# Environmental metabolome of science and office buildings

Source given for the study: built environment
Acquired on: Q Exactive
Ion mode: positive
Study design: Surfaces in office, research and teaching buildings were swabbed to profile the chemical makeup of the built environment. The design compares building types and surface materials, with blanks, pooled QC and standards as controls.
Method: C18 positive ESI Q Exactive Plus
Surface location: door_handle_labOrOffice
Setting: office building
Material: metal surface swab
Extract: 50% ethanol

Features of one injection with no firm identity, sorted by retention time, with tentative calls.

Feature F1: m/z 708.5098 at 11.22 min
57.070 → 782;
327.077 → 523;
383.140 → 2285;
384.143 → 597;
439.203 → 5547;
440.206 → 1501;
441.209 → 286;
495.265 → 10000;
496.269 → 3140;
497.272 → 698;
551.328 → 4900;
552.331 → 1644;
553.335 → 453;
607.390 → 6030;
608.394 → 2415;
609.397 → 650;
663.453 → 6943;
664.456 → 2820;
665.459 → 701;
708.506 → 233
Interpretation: Formula candidates: C46H66N3O3+, score 0.11. Losses from the precursor: C2H7N to 663.453. Low-mass fragments fit 57.070 C4H9+.

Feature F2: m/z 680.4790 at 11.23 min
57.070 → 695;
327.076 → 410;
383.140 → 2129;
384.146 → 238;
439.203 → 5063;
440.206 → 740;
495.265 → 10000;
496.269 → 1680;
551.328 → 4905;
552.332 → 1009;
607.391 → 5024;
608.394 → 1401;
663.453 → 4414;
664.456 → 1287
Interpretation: [M+NH4]+ of C42H63O4P, probably Tris(2,4-di-tert-butylphenyl)phosphate, CC(C)(C)c1ccc(OP(=O)(Oc2ccc(C(C)(C)C)cc2C(C)(C)C)Oc2ccc(C(C)(C)C)cc2C(C)(C)C)c(C(C)(C)C)c1.
Structure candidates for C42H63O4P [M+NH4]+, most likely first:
- Tris(2,4-di-tert-butylphenyl)phosphate, CC(C)(C)c1ccc(OP(=O)(Oc2ccc(C(C)(C)C)cc2C(C)(C)C)Oc2ccc(C(C)(C)C)cc2C(C)(C)C)c(C(C)(C)C)c1: 0.86
- other: 0.14
Fragment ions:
- 57.070: C4H9+
- 327.076: C18H16O4P+
- 383.140: C22H24O4P+
- 439.203: C26H32O4P+
- 495.265: C30H40O4P+
- 551.328: C34H48O4P+
- 607.391: C38H56O4P+ (C4H11N lost)
- 663.453: C42H64O4P+ (NH3 lost)

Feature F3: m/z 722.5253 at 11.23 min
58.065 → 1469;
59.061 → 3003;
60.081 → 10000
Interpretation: Formula candidates: C47H68N3O3+, score 0.16. Low-mass fragments fit 60.081 C3H10N+, 59.061 C2H7N2+, 58.065 C3H8N+.

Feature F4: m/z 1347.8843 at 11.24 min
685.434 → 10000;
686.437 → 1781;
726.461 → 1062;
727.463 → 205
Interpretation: Ion formula probably C84H126NaO8P2+. Another ion of the same compound would help confirm this. Some main peaks are unassigned, so the spectrum may be mixed.

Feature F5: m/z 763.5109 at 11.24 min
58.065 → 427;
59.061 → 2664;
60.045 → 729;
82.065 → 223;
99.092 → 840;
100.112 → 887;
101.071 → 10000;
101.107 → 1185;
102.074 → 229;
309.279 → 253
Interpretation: Low-mass fragments fit 101.107 C5H13N2+, 101.071 C4H9N2O+, 100.112 C6H14N+, 99.092 C5H11N2+, 60.045 C2H6NO+, 59.061 C2H7N2+.

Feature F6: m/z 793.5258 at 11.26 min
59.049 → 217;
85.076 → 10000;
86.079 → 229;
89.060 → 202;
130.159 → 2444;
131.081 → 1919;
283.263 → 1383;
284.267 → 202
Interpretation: Low-mass fragments fit 131.081 C5H11N2O2+, 130.159 C8H20N+, 85.076 C4H9N2+.

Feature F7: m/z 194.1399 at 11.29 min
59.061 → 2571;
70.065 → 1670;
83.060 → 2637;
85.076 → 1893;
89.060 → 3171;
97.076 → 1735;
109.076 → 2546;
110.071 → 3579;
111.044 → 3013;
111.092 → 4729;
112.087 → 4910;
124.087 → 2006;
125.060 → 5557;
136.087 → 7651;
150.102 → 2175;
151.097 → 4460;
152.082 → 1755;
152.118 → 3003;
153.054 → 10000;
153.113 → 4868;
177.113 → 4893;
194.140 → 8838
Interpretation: Ion formula probably C9H16N5+.
Fragment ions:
- 59.061: C2H7N2+
- 70.065: C4H8N+
- 83.060: C4H7N2+
- 85.076: C4H9N2+
- 97.076: C5H9N2+ (C4H7N3 lost)
- 109.076: C6H9N2+ (C3H7N3 lost)
- 110.071: C5H8N3+ (C4H8N2 lost)
- 111.092: C6H11N2+ (C3H5N3 lost)
- 112.087: C5H10N3+ (C4H6N2 lost)
- 124.087: C6H10N3+ (C3H6N2 lost)
- 136.087: C7H10N3+ (C2H6N2 lost)
- 150.102: C8H12N3+ (CH4N2 lost)
- 151.097: C7H11N4+ (C2H5N lost)
- 152.118: C8H14N3+ (CH2N2 lost)
- 153.113: C7H13N4+ (C2H3N lost)
- 194.140: C9H16N5+ (precursor)

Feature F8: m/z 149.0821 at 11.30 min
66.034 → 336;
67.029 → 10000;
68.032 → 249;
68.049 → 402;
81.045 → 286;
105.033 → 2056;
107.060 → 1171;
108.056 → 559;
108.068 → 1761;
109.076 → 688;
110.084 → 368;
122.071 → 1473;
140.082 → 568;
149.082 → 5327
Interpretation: Likely formula C7H8N4 ([M+H]+, ion C7H9N4+).
Structure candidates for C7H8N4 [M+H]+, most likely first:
- (4,6-Dimethylpyrimidin-2-yl)cyanamide, Cc1cc(C)nc(NC#N)n1: 0.09
- (2,6-dimethylpyrimidin-4-yl)cyanamide, Cc1cc(NC#N)nc(C)n1: 0.09
- 5,7-dimethyl-[1,2,4]triazolo[1,5-a]pyrimidine, Cc1cc(C)n2ncnc2n1: 0.06
- other: 0.76
Fragment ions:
- 67.029: C3H3N2+ (C4H6N2 lost)
- 68.049: C4H6N+ (C3H3N3 lost)
- 107.060: C6H7N2+ (CH2N2 lost)
- 108.056: C5H6N3+ (C2H3N lost)
- 108.068: C6H8N2+•
- 109.076: C6H9N2+ (CN2 lost)
- 122.071: C6H8N3+ (HCN lost)
- 149.082: C7H9N4+ (precursor)

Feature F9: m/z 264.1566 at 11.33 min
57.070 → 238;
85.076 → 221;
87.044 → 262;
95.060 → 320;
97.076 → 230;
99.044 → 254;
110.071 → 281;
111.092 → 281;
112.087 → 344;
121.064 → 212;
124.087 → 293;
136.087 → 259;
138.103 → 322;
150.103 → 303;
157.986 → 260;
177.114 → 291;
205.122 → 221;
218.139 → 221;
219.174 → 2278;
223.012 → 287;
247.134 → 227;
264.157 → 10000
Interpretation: Low-mass fragments fit 112.087 C5H10N3+, 111.092 C6H11N2+, 99.044 C5H7O2+, 97.076 C5H9N2+, 87.044 C4H7O2+, 85.076 C4H9N2+, 57.070 C4H9+.

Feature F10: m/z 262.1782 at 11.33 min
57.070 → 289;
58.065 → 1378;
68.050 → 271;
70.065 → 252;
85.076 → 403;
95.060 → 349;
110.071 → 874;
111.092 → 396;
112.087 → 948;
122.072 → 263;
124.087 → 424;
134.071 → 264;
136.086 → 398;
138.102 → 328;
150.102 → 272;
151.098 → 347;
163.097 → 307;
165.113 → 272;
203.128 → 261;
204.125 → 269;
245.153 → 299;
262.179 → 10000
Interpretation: Formula candidates: C12H20N7+, score 0.25. Low-mass fragments fit 151.098 C7H11N4+, 112.087 C5H10N3+, 111.092 C6H11N2+, 85.076 C4H9N2+, 70.065 C4H8N+, 68.050 C4H6N+, 58.065 C3H8N+, 57.070 C4H9+.

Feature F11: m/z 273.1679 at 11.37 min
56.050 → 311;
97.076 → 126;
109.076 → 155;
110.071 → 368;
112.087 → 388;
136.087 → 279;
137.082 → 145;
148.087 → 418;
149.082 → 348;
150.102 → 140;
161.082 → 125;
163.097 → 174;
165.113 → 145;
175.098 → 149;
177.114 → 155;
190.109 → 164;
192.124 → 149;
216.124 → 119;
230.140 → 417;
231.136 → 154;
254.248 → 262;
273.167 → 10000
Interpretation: Low-mass fragments fit 150.102 C8H12N3+, 149.082 C7H9N4+, 148.087 C8H10N3+, 136.087 C7H10N3+, 112.087 C5H10N3+, 110.071 C5H8N3+, 109.076 C6H9N2+, 97.076 C5H9N2+, 56.050 C3H6N+.

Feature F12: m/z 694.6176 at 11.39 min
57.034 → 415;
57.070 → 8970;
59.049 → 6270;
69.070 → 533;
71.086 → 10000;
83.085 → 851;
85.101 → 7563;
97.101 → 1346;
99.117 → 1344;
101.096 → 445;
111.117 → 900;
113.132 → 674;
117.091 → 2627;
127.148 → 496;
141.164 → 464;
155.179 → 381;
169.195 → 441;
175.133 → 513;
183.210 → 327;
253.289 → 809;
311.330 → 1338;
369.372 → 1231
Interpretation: Likely formula C39H80O8 ([M+NH4]+, ion C39H84NO8+). Class: Organooxygen compounds.
Structure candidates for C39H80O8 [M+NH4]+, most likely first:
- CCCCCCCCCCCCCCCCCCOCC(C)OCC(C)OCC(C)OCC(C)OCC(C)OCC(C)OCC(C)O (in silico): 0.13
- CCCCCCCCCCCCCCCCCCOC(C)COC(C)COC(C)COC(C)COC(C)COC(C)COC(C)CO: 0.06
- other: 0.81
Fragment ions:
- 57.034: C3H5O+
- 57.070: C4H9+
- 59.049: C3H7O+
- 69.070: C5H9+
- 71.086: C5H11+
- 83.085: C6H11+
- 85.101: C6H13+
- 97.101: C7H13+
- 99.117: C7H15+
- 101.096: C6H13O+
- 111.117: C8H15+
- 113.132: C8H17+
- 117.091: C6H13O2+
- 127.148: C9H19+
- 141.164: C10H21+
- 169.195: C12H25+
- 175.133: C9H19O3+
- 253.289: C18H37+
- 311.330: C21H43O+
- 369.372: C24H49O2+

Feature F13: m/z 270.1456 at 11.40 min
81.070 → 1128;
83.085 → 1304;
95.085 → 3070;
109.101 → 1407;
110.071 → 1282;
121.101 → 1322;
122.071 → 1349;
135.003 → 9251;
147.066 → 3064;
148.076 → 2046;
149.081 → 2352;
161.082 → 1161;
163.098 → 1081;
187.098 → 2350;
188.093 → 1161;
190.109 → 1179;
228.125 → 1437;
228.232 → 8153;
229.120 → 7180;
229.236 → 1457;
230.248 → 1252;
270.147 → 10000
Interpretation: Low-mass fragments fit 163.098 C8H11N4+, 147.066 C7H7N4+, 122.071 C6H8N3+, 121.101 C9H13+, 110.071 C5H8N3+, 109.101 C8H13+, 95.085 C7H11+, 83.085 C6H11+, 81.070 C6H9+.

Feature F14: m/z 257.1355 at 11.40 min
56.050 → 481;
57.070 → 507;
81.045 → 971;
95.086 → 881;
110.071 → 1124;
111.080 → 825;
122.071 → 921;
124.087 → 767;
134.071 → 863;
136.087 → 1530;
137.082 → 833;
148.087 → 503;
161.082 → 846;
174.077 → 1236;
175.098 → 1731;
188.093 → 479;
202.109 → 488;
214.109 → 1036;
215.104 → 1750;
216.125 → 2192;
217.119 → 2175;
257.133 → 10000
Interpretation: Low-mass fragments fit 161.082 C8H9N4+, 148.087 C8H10N3+, 137.082 C6H9N4+, 136.087 C7H10N3+, 134.071 C7H8N3+, 124.087 C6H10N3+, 122.071 C6H8N3+, 110.071 C5H8N3+, 95.086 C7H11+, 81.045 C4H5N2+, 57.070 C4H9+, 56.050 C3H6N+.

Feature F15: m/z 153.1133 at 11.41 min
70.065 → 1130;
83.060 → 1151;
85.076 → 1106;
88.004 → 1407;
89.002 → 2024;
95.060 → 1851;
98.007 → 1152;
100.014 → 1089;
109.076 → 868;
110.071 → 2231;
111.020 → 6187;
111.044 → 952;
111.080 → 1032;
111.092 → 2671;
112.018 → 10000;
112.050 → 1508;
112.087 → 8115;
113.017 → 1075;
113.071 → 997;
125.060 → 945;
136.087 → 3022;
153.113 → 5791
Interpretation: The ion is C7H13N4+.

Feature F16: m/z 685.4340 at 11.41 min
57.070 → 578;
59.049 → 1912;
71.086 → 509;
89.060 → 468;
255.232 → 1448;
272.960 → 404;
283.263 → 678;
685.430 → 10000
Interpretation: Low-mass fragments fit 89.060 C4H9O2+, 71.086 C5H11+, 59.049 C3H7O+, 57.070 C4H9+.

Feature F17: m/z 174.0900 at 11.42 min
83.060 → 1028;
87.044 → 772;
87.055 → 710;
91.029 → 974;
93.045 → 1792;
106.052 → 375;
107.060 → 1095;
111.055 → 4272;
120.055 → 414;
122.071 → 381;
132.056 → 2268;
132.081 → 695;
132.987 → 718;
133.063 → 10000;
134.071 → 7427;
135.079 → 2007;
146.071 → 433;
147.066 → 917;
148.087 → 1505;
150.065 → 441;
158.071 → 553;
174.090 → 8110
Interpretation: Low-mass fragments fit 134.071 C7H8N3+, 132.081 C9H10N+, 132.056 C7H6N3+, 107.060 C6H7N2+.

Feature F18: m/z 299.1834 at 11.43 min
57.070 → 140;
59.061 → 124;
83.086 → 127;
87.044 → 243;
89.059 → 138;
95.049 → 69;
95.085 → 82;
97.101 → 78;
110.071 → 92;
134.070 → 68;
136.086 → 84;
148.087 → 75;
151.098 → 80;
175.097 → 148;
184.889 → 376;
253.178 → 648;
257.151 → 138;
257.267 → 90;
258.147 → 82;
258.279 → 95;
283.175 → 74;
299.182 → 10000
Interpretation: Losses from the precursor: CH2O2 to 253.178. Low-mass fragments fit 151.098 C7H11N4+, 148.087 C8H10N3+, 136.086 C7H10N3+, 134.070 C7H8N3+, 97.101 C7H13+, 95.085 C7H11+, 95.049 C6H7O+, 89.059 C4H9O2+, 87.044 C4H7O2+, 83.086 C6H11+, 59.061 C2H7N2+, 57.070 C4H9+.

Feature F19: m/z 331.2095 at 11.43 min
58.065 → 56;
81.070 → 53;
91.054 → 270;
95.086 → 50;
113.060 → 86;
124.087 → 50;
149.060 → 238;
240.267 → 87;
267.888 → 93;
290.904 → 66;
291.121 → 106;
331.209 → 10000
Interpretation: Low-mass fragments fit 124.087 C6H10N3+, 113.060 C6H9O2+, 95.086 C7H11+, 91.054 C7H7+, 81.070 C6H9+, 58.065 C3H8N+.

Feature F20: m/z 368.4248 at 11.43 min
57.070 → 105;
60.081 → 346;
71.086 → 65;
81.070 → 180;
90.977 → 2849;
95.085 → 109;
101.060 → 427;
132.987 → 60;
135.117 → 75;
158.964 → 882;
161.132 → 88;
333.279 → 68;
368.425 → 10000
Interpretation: Low-mass fragments fit 101.060 C5H9O2+, 81.070 C6H9+, 60.081 C3H10N+.

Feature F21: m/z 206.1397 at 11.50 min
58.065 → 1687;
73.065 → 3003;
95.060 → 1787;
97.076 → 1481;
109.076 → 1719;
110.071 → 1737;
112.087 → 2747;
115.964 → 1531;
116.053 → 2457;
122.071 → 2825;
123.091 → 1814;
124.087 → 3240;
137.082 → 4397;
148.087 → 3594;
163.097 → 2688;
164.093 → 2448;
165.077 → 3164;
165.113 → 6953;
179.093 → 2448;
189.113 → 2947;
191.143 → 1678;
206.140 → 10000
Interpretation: Ion formula probably C10H16N5+.
Fragment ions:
- 58.065: C3H8N+
- 95.060: C5H7N2+
- 97.076: C5H9N2+
- 109.076: C6H9N2+ (C4H7N3 lost)
- 110.071: C5H8N3+ (C5H8N2 lost)
- 112.087: C5H10N3+ (C5H6N2 lost)
- 122.071: C6H8N3+ (C4H8N2 lost)
- 123.091: C7H11N2+ (C3H5N3 lost)
- 124.087: C6H10N3+ (C4H6N2 lost)
- 137.082: C6H9N4+ (C4H7N lost)
- 148.087: C8H10N3+ (C2H6N2 lost)
- 163.097: C8H11N4+ (C2H5N lost)
- 164.093: C7H10N5+ (C3H6 lost)
- 165.113: C8H13N4+ (C2H3N lost)
- 189.113: C10H13N4+ (NH3 lost)
- 206.140: C10H16N5+ (precursor)

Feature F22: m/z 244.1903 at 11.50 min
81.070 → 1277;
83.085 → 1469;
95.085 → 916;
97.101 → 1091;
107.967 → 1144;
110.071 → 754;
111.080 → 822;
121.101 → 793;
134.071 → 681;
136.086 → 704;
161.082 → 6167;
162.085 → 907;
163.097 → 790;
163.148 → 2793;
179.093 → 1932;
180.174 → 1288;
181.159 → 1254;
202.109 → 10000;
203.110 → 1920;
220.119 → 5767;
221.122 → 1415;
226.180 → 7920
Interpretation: Likely formula C13H25NO3 ([M+H]+, ion C13H26NO3+). Some main peaks are unassigned, so the spectrum may be mixed.
